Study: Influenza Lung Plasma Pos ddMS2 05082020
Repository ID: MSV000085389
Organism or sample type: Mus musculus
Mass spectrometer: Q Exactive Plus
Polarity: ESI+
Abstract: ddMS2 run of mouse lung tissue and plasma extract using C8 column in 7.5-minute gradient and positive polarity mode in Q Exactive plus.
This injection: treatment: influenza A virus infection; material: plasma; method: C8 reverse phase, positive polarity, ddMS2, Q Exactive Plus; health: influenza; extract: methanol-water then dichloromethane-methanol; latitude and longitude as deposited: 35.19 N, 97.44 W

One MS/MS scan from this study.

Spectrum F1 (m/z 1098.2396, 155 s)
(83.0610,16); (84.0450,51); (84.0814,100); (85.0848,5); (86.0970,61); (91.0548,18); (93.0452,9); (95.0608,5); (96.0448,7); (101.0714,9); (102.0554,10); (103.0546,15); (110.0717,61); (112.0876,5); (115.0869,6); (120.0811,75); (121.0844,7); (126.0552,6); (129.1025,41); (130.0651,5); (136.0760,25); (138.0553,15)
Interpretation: By mass alone: 120.0811 C8H10N+, 115.0869 C5H11N2O+, 110.0717 C5H8N3+, 103.0546 C8H7+, 102.0554 C4H8NO2+, 101.0714 C4H9N2O+, 96.0448 C5H6NO+, 93.0452 C5H5N2+, 91.0548 C7H7+, 86.0970 C5H12N+, 84.0814 C5H10N+, 84.0450 C4H6NO+, 83.0610 C4H7N2+. Commonly read as 120.0811 (phenylalanine immonium), 110.0717 (histidine immonium), 91.0548 (benzyl or tropylium), though other structures fit.
